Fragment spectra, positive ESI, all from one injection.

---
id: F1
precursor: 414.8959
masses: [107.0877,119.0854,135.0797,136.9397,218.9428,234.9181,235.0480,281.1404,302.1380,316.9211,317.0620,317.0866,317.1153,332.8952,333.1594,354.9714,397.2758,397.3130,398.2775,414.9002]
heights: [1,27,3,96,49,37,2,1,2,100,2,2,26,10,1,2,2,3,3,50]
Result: Likely inorganic or metal-containing ion. (p = 0.80). Retention time: 0.5 min.

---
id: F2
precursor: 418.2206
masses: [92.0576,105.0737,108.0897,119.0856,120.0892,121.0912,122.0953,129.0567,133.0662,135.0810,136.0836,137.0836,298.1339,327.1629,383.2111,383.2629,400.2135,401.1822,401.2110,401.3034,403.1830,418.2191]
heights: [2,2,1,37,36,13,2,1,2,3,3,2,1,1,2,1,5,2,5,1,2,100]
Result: By mass alone: 135.0810 C9H11O+, 119.0856 C9H11+. Retention time: 0.6 min.

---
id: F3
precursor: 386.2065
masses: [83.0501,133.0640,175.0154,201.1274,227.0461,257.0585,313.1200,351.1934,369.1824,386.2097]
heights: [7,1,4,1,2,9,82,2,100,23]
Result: Ion formula probably C19H33NO5P+. (p = 0.57). Retention time: 0.8 min.
Peak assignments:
- 386.2097: C19H33NO5P+ (precursor)
- 369.1824: C19H30O5P+ (loss of NH3)
- 313.1200: C15H22O5P+ (loss of C4H11N)
- 257.0585: C11H14O5P+
- 175.0154: C6H8O4P+
- 83.0501: C5H7O+

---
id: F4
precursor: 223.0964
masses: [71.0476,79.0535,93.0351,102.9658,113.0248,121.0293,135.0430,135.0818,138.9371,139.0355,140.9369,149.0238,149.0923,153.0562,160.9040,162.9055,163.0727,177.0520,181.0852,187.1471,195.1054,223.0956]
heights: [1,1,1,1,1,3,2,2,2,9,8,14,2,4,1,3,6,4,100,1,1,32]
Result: Ion formula C12H15O4+; adduct and structure open. This scan alone may not settle the call. (p = 0.97). Retention time: 0.5 min.
Possible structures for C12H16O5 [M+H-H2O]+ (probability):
- 0.30 CMPF, CCCc1oc(CCC(=O)O)c(C(=O)O)c1C
- 0.70 something else
Peak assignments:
- 223.0956: C12H15O4+ (precursor)
- 181.0852: C10H13O3+ (loss of C2H2O)
- 149.0238: C8H5O3+ (loss of C4H10O)

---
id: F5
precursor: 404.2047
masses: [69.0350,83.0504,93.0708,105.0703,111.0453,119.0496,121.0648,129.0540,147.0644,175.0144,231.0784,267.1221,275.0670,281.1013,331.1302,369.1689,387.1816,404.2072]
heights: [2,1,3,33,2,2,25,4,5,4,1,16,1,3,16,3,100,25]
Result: Ion formula probably C22H30NO6+. (p = 0.57). Retention time: 0.6 min.
Possible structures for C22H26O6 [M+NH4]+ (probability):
- 0.46 Cc1ccc(C2OC3COC(c4ccc(C)cc4)OC3C(C(O)CO)O2)cc1
- 0.54 something else
Peak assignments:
- 404.2072: C22H30NO6+ (precursor)
- 387.1816: C22H27O6+ (loss of NH3)
- 267.1221: C14H19O5+
- 147.0644: C6H11O4+
- 129.0540: C6H9O3+
- 121.0648: C8H9O+
- 105.0703: C8H9+

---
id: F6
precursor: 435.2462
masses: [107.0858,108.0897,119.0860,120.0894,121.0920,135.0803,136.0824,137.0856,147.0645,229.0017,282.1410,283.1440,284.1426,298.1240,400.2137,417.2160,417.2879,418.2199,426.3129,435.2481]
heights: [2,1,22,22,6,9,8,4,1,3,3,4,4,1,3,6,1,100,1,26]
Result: Neutral losses: NH3 to 418.2199. By mass alone: 119.0860 C9H11+. Retention time: 0.7 min.

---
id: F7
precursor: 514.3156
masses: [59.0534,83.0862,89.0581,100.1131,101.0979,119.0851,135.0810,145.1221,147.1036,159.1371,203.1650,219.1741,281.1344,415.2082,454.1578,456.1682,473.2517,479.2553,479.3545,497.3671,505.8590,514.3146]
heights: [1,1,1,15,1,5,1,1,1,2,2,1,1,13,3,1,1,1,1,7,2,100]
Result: By mass alone: 135.0810 C9H11O+, 119.0851 C9H11+, 100.1131 C6H14N+, 83.0862 C6H11+. Retention time: 0.6 min.

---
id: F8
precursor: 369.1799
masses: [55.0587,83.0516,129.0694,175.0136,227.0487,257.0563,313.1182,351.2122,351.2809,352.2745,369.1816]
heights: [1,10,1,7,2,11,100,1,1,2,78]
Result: Ion formula probably C21H25N2O4+. (p = 0.73). Retention time: 0.8 min.
Peak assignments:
- 369.1816: C21H25N2O4+ (precursor)
- 313.1182: C17H17N2O4+ (loss of C4H8)
- 257.0563: C13H9N2O4+

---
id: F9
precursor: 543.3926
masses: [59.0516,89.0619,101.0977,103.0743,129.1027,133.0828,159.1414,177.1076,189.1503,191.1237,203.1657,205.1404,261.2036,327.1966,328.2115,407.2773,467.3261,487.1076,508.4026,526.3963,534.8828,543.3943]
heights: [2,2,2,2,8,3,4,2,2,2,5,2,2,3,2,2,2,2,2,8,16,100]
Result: By mass alone: 129.1027 C6H13N2O+. Retention time: 0.8 min.

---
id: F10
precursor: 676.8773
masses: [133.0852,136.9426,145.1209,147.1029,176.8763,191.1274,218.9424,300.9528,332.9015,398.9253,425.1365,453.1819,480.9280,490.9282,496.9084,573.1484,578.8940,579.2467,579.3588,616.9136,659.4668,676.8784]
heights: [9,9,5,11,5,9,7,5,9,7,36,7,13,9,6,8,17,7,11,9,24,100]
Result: Likely inorganic or metal-containing ion. This scan alone may not settle the call. (p = 0.63). Retention time: 0.5 min.

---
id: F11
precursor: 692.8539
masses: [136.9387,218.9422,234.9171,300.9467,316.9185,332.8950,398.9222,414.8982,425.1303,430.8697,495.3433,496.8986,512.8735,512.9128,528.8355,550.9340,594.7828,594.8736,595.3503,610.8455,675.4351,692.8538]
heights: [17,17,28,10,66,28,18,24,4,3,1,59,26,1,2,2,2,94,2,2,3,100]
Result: Likely inorganic or metal-containing ion. (p = 0.80). Retention time: 0.5 min.

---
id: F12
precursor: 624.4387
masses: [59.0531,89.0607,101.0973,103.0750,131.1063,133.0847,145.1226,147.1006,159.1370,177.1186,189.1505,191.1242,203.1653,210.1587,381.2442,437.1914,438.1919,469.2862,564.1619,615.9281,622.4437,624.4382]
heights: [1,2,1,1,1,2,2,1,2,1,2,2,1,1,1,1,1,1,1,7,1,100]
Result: By mass alone: 145.1226 C8H17O2+, 89.0607 C4H9O2+. Retention time: 0.7 min.

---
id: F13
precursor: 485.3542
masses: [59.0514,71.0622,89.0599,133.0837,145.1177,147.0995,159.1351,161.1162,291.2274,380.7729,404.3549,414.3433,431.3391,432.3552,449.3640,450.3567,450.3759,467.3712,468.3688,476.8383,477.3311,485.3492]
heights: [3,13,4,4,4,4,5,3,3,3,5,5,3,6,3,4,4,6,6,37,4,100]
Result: By mass alone: 89.0599 C4H9O2+. Retention time: 0.8 min.

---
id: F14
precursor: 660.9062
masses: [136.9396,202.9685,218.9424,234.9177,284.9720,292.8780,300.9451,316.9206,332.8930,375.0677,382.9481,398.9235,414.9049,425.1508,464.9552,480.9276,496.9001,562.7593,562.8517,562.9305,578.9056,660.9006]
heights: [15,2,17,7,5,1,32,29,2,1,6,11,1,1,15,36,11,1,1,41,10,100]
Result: Likely inorganic or metal-containing ion. (p = 0.80). Retention time: 0.5 min.

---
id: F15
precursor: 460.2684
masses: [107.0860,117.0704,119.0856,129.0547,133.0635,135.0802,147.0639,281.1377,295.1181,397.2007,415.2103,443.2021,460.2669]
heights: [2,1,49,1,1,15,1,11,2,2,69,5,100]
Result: Ion formula probably C26H38NO6+. (p = 0.59). Retention time: 0.6 min.
Peak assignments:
- 460.2669: C26H38NO6+ (precursor)
- 415.2103: C24H31O6+ (loss of C2H7N)
- 281.1377: C15H21O5+
- 135.0802: C9H11O+
- 119.0856: C9H11+

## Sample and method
Organism or sample type: Homo sapiens
Sample: material: serum; time: 12 months; treatment: subcutaneous leptin; method: positive mode QTOF; clinical group: fatty liver disease (NAFLD)
Dataset: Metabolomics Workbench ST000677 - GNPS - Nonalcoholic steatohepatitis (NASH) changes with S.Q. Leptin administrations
Tags: Metabolomics Workbench, ST000677, MS analysis
MassIVE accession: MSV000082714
